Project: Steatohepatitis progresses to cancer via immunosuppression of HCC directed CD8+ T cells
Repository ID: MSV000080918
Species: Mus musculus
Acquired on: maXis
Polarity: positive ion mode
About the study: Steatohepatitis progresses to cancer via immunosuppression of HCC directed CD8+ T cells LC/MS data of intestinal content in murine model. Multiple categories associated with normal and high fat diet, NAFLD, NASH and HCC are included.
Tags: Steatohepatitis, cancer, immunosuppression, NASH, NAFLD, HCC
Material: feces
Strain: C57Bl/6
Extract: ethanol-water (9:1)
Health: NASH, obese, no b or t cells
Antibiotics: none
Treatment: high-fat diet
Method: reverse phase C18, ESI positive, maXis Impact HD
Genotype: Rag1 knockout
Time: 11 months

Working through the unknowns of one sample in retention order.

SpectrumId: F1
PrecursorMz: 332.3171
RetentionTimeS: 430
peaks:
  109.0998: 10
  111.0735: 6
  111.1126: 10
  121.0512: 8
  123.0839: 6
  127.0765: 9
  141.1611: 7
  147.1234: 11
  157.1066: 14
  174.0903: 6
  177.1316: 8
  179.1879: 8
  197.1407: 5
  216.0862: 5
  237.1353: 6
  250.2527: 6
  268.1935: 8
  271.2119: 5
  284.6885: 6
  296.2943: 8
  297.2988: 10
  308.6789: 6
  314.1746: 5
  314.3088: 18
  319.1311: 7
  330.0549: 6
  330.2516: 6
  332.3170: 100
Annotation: Ion formula probably C19H42NO3+. A better scan would help confirm this.

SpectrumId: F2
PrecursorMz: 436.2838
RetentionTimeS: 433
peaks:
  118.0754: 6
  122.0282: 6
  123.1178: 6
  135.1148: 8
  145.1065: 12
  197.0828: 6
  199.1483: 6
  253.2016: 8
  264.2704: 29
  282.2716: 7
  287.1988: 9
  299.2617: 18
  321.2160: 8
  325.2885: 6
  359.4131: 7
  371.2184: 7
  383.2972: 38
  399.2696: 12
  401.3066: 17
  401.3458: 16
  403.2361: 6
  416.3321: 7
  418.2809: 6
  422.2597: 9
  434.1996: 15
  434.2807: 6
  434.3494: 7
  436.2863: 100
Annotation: Composition C21H43NO6P+; not identified further. A better scan would help confirm this.

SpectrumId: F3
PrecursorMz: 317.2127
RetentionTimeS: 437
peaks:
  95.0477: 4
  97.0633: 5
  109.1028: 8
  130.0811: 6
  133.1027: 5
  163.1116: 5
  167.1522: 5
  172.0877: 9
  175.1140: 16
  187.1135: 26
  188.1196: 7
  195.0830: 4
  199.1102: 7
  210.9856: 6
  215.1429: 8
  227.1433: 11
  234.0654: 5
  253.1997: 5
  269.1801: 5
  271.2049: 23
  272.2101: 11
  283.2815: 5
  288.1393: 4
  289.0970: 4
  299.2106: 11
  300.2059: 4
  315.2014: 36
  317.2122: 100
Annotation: Composition C20H29O3+; not identified further.

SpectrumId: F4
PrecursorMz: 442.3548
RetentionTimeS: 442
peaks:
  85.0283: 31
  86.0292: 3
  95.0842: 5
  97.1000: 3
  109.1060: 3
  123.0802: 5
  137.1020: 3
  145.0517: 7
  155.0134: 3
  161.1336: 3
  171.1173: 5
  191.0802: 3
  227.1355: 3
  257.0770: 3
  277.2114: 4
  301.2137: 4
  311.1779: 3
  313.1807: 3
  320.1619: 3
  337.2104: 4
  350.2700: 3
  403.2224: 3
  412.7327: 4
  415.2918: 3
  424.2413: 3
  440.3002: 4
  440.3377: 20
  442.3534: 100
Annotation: Ion formula probably C25H48NO5+.

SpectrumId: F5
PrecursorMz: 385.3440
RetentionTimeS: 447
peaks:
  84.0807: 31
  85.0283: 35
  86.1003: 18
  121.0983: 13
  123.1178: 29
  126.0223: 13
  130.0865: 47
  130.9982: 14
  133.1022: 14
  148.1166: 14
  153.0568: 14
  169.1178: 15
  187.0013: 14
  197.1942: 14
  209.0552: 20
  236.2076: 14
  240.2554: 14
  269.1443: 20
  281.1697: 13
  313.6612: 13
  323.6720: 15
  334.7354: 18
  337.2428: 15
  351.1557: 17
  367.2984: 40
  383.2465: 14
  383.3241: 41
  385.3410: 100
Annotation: Low-mass fragments fit 133.1022 C10H13+, 123.1178 C9H15+, 85.0283 C4H5O2+, 84.0807 C5H10N+. Possible markers: 84.0807 (lysine or pipecolate immonium).

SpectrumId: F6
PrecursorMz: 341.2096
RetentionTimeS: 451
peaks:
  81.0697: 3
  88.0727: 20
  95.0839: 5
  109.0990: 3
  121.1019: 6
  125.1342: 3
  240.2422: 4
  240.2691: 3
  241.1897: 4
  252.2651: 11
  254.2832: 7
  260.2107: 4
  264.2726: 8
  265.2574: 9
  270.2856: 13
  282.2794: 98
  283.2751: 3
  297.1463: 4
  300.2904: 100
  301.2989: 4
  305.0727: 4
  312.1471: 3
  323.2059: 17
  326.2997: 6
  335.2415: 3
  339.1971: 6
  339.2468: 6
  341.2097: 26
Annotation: Ion formula probably C20H30NaO3+. The call may need more than this one scan. Much of the strong signal is not assigned to this ion.

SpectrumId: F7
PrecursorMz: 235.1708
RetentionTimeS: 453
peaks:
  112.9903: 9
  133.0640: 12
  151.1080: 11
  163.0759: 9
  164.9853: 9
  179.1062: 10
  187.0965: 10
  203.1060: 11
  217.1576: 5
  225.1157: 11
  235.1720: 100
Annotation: Ion formula probably C15H23O2+. A better scan would help confirm this.

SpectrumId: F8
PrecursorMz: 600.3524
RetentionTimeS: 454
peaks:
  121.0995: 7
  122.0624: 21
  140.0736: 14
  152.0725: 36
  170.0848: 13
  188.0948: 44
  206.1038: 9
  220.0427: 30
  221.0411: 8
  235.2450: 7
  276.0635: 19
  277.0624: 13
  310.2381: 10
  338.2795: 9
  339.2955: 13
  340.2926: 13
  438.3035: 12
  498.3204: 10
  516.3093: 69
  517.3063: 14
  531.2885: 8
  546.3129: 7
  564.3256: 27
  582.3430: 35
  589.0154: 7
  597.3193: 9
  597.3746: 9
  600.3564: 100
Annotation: Mass differences fit H2O to 582.3430.

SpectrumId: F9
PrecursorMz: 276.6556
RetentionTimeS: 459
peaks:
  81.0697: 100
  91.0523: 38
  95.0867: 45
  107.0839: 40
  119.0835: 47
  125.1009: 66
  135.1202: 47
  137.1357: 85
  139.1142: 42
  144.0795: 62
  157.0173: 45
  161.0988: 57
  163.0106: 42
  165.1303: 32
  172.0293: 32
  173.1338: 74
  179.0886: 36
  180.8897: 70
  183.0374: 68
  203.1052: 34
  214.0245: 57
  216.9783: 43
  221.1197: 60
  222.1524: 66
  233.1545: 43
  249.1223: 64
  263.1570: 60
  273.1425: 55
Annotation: Not annotated.

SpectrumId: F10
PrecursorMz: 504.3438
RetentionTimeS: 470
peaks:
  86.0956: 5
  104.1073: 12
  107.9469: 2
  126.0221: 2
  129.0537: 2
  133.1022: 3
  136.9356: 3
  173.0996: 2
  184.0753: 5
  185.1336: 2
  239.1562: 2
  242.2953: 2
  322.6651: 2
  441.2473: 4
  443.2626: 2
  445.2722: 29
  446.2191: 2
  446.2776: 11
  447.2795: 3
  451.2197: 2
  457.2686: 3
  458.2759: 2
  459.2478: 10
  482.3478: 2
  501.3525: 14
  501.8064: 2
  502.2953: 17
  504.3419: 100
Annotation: A weak lead: LPC O-16:0, C24H52NO6P, [M+Na]+.
Peaks: m/z 104.1073 C5H14NO+; m/z 129.0537 C4H10NaO3+; m/z 133.1022 C10H13+; m/z 185.1336 C14H17+; m/z 445.2722 C21H43NaO6P+ (loss of C3H9N); m/z 504.3419 C24H52NNaO6P+ (precursor)

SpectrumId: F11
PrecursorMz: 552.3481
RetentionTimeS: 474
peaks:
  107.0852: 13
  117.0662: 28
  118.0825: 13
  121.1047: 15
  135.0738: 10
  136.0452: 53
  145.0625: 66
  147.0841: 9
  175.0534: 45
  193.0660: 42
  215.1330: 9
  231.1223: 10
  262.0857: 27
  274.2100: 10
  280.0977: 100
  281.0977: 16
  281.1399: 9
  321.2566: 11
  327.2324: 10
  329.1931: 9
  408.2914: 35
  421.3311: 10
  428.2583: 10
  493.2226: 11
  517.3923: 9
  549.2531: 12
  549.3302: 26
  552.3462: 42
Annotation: Low-mass fragments fit 117.0662 C4H9N2O2+.

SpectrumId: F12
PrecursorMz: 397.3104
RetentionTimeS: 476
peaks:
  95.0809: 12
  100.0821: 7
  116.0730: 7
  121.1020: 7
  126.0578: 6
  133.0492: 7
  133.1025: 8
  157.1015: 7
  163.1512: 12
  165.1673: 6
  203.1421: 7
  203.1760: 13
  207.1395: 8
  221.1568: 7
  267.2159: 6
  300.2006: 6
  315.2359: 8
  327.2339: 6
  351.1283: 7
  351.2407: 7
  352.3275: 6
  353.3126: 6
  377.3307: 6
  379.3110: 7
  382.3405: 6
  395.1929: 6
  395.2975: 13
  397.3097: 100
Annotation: Ion formula probably C27H41O2+. A better scan would help confirm this.

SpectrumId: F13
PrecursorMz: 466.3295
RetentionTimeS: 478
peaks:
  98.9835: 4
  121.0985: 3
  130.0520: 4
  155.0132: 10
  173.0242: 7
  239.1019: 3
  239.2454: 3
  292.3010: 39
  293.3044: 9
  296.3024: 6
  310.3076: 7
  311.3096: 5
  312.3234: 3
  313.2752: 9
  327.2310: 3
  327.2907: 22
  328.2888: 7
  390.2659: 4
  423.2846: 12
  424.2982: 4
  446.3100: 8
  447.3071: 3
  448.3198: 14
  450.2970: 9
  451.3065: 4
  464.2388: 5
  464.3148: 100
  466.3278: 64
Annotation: Formula candidates: C23H49NO6P+ 0.63; C25H44N3O5+ 0.37. Top candidate: [M+H]+ of C23H48NO6P. If C23H49NO6P+: main product ions: 448.3198 C23H47NO5P+, 327.2907 C20H39O3+, 313.2752 C19H37O3+, 292.3010 C20H38N+. Mass differences fit H2O to 448.3198.

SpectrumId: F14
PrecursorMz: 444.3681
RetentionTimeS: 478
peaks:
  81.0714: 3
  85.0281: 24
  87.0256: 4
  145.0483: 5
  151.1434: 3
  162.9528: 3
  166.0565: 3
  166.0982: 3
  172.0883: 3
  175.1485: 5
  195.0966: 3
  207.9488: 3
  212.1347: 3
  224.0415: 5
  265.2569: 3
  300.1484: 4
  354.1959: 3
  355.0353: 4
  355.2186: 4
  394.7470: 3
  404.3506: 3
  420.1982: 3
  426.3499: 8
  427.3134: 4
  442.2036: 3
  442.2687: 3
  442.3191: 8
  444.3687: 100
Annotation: Ion formula probably C25H50NO5+. A better scan would help confirm this.

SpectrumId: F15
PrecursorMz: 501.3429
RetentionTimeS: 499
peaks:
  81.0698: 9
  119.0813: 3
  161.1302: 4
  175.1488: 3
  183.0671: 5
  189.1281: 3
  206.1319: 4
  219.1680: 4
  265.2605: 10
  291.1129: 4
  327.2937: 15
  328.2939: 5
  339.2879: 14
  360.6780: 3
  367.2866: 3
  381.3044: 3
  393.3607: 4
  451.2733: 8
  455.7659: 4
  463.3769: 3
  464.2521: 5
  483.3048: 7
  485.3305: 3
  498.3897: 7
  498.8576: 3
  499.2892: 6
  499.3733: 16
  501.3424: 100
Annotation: Ion formula probably C27H49O8+. A better scan would help confirm this.

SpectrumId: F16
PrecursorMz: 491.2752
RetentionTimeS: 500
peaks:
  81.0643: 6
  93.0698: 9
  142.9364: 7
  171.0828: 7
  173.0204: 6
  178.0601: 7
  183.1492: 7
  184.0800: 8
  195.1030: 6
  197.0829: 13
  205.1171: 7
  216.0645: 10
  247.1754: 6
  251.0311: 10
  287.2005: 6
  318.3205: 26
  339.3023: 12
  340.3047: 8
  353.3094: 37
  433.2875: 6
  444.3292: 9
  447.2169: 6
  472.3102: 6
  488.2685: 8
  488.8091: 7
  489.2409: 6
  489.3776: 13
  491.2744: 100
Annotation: Low-mass fragments fit 93.0698 C7H9+.

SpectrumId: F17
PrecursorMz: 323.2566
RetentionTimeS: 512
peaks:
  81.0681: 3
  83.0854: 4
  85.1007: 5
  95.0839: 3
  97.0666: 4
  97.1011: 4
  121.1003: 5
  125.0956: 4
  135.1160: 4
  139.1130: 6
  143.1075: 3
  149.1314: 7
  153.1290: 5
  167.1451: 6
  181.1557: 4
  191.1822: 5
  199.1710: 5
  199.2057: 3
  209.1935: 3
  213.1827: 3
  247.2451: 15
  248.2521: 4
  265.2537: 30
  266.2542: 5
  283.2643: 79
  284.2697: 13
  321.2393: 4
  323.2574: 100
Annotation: Ion formula probably C18H36NaO3+.
Peaks: m/z 83.0854 C6H11+; m/z 85.1007 C6H13+; m/z 97.1011 C7H13+; m/z 139.1130 C9H15O+; m/z 153.1290 C10H17O+; m/z 199.1710 C12H23O2+; m/z 199.2057 C13H27O+; m/z 265.2537 C18H33O+ (loss of H3NaO2); m/z 283.2643 C18H35O2+ (loss of HNaO); m/z 323.2574 C18H36NaO3+ (precursor)

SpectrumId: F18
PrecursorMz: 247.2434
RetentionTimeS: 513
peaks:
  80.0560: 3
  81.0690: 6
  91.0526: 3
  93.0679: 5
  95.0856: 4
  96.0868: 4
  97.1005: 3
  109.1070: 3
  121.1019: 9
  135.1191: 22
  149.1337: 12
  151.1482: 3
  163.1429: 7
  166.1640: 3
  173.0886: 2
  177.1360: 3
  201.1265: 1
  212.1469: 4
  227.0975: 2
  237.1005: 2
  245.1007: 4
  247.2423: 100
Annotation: Ion formula probably C18H31+.

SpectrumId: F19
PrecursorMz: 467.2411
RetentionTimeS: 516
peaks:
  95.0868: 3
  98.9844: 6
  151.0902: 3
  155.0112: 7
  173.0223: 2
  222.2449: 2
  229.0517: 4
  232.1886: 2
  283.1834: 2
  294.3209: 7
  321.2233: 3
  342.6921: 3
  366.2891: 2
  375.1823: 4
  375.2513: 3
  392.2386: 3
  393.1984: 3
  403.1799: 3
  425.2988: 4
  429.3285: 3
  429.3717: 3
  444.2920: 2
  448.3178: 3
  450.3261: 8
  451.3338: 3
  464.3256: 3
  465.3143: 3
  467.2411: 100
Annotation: Low-mass fragments fit 95.0868 C7H11+.
